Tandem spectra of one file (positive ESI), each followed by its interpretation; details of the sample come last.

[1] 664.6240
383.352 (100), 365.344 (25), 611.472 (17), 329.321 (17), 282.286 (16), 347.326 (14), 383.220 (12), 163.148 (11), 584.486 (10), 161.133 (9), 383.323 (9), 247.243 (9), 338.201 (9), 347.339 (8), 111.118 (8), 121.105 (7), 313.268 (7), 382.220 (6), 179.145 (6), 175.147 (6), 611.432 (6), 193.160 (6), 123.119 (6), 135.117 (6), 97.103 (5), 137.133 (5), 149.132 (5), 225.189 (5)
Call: Best ion formula, uncertain: C42H82NO4+. Confidence 0.64. RT 535 s.
Ranked candidates for C42H78O4 [M+NH4]+: 9-[(9Z,12Z)-heptadeca-9,12-dienoyl]oxypentacosanoic acid, CCCCC=CCC=CCCCCCCCC(=O)OC(CCCCCCCCCCCCCCCC)CCCCCCCC(=O)O: 0.06; 6-[(Z)-octadec-9-enoyl]oxyhexyl (Z)-octadec-9-enoate, CCCCCCCCC=CCCCCCCCC(=O)OCCCCCCOC(=O)CCCCCCCC=CCCCCCCCC: 0.05; something else: 0.89
Peak formulas, by exact mass: 111.118 = C8H15+; 135.117 = C10H15+; 137.133 = C10H17+; 149.132 = C11H17+; 161.133 = C12H17+; 163.148 = C12H19+; 175.147 = C13H19+; 179.145 = C12H19O+; 193.160 = C13H21O+; 247.243 = C18H31+; 329.321 = C24H41+; 365.344 = C24H45O2+; 383.352 = C24H47O3+

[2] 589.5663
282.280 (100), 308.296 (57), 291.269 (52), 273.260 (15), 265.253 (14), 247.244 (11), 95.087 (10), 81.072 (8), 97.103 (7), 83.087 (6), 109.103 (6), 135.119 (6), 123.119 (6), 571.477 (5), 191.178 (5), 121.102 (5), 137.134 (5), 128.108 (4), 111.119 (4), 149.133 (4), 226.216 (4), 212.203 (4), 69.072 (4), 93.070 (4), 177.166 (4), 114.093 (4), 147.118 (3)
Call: Likely formula C38H72N2O2 ([M+H]+, ion C38H73N2O2+). Confidence 0.71. RT 539 s.
Peak formulas, by exact mass: 83.087 = C6H11+; 97.103 = C7H13+; 109.103 = C8H13+; 121.102 = C9H13+; 128.108 = C7H14NO+; 137.134 = C10H17+; 149.133 = C11H17+; 191.178 = C14H23+; 226.216 = C14H28NO+; 247.244 = C18H31+; 265.253 = C18H33O+; 273.260 = C20H33+; 282.280 = C18H36NO+; 291.269 = C20H35O+; 308.296 = C20H38NO+

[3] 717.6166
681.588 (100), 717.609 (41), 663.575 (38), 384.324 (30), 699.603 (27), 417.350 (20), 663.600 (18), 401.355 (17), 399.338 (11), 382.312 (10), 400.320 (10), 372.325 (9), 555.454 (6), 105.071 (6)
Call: Likely formula C44H80N2O5 ([M+H]+, ion C44H81N2O5+). Confidence 0.73. RT 531 s.
Peak formulas, by exact mass: 105.071 = C8H9+; 372.325 = C25H42NO+; 382.312 = C26H40NO+; 399.338 = C26H43N2O+; 400.320 = C26H42NO2+; 401.355 = C26H45N2O+; 417.350 = C26H45N2O2+; 663.575 = C40H75N2O5+; 681.588 = C44H77N2O3+; 699.603 = C44H79N2O4+; 717.609 = C44H81N2O5+ (precursor)

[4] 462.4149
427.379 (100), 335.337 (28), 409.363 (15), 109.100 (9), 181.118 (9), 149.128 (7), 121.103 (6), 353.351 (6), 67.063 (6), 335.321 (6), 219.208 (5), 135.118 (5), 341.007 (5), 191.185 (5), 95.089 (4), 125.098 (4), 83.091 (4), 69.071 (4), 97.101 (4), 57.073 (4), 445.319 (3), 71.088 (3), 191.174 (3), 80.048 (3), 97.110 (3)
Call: A weak lead: MG 23:0;O, C26H52O5, [M+NH4]+. This scan alone may not settle the call. Confidence 0.51. RT 536 s.
Peak formulas, by exact mass: 69.071 = C5H9+; 97.101 = C7H13+; 109.100 = C8H13+; 121.103 = C9H13+; 125.098 = C8H13O+; 135.118 = C10H15+; 427.379 = C26H51O4+

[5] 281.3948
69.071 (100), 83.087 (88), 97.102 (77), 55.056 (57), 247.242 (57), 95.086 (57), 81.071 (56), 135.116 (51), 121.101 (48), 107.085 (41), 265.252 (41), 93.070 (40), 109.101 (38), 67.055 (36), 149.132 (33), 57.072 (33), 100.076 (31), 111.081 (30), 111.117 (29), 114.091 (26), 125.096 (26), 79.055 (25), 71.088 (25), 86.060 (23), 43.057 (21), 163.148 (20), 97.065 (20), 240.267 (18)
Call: Fragments with one fitting formula: 81.071 C6H9+, 79.055 C6H7+, 69.071 C5H9+, 67.055 C5H7+. No formula scored well. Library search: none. RT 534 s.

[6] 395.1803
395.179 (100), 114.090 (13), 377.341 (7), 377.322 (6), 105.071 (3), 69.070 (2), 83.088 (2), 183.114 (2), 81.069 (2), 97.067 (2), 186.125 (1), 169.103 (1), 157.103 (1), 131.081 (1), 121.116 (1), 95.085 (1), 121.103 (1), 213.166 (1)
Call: Fragments with one fitting formula: 131.081 C5H11N2O2+, 121.103 C9H13+, 69.070 C5H9+. No formula scored well. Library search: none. RT 538 s.

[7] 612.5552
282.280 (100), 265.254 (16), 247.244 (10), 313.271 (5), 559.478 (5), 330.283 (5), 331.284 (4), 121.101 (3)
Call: Best ion formula, uncertain: C37H74NO5+. This scan alone may not settle the call. Confidence 0.75. RT 536 s.
Peak formulas, by exact mass: 247.244 = C18H31+; 265.254 = C18H33O+; 282.280 = C18H36NO+

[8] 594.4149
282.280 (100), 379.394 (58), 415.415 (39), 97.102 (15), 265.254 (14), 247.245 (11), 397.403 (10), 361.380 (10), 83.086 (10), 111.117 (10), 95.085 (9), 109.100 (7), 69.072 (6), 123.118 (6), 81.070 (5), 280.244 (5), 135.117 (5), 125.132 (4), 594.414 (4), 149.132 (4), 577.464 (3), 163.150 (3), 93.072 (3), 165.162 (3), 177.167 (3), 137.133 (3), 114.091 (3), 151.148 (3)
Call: Fragments with one fitting formula: 123.118 C9H15+, 111.117 C8H15+, 97.102 C7H13+, 83.086 C6H11+, 81.070 C6H9+. Ranked ion formulas (unconfirmed): C37H56NO5+, score 0.34. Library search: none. RT 531 s.

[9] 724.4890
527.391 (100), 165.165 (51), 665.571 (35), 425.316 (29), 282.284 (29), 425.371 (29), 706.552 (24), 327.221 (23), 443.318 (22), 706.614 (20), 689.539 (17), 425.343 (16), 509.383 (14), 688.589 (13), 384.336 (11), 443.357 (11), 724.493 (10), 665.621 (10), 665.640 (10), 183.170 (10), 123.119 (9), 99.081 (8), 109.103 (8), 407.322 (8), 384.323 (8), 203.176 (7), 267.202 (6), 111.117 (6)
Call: Fragments with one fitting formula: 165.165 C12H21+, 111.117 C8H15+, 109.103 C8H13+. No formula scored well. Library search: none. RT 539 s.

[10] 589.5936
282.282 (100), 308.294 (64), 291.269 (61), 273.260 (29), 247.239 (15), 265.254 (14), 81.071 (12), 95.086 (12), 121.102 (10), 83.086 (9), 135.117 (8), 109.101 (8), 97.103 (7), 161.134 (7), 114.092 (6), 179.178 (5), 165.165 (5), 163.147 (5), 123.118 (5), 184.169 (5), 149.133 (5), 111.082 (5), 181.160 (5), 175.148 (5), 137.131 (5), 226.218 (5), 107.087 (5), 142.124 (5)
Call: Fragments with one fitting formula: 165.165 C12H21+, 161.134 C12H17+, 149.133 C11H17+, 123.118 C9H15+, 121.102 C9H13+, 97.103 C7H13+, 95.086 C7H11+, 83.086 C6H11+, 81.071 C6H9+. No formula scored well. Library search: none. RT 534 s.

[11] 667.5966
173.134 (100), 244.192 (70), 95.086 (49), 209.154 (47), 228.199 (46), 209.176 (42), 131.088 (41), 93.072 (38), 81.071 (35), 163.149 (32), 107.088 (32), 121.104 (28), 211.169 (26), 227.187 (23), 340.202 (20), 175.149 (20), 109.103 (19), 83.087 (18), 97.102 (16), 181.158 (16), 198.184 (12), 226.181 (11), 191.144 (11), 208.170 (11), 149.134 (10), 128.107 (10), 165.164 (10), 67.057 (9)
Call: Fragments with one fitting formula: 173.134 C13H17+, 163.149 C12H19+, 149.134 C11H17+, 109.103 C8H13+, 97.102 C7H13+, 95.086 C7H11+, 83.087 C6H11+, 81.071 C6H9+. No formula scored well. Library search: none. RT 533 s.

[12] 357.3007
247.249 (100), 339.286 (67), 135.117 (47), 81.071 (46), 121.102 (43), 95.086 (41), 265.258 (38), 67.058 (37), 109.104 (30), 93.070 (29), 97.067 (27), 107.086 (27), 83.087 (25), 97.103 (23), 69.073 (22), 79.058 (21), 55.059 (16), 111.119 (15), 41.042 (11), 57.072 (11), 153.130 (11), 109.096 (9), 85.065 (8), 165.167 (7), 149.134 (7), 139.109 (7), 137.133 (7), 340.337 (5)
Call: Best ion formula, uncertain: C21H41O4+. Another ion of the same compound would help confirm this. RT 539 s.

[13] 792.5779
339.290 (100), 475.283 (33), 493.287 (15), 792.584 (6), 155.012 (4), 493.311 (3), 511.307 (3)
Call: Best ion formula, uncertain: C42H83NO10P+. RT 531 s.
Peak formulas, by exact mass: 339.290 = C21H39O3+; 475.283 = C24H44O7P+; 792.584 = C42H83NO10P+ (precursor)

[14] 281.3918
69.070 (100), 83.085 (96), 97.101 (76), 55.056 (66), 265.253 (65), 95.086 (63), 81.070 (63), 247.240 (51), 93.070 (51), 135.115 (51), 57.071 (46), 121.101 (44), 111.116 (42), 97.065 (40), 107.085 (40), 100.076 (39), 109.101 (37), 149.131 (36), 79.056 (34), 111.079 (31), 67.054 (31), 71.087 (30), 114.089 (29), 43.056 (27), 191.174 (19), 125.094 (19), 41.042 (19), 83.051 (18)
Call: Fragments with one fitting formula: 71.087 C5H11+, 69.070 C5H9+, 67.054 C5H7+, 57.071 C4H9+, 55.056 C4H7+. No formula scored well. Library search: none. RT 534 s.

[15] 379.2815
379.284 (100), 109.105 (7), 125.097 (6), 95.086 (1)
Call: Composition C21H40NaO4+; not identified further. Likely class: Glycerolipids. Another ion of the same compound would help confirm this. Confidence 0.94. RT 539 s.
Peak formulas, by exact mass: 95.086 = C7H11+; 125.097 = C8H13O+; 379.284 = C21H40NaO4+ (precursor)

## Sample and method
Source given for the study: unidentified soil organisms
Instrument: TripleTOF 5600
Sample metadata: material: soil; method: positive mode, TripleTOF 5600
Study: Nitrogen deposition soil samples
Tags: untargeted soil metabolomics
MassIVE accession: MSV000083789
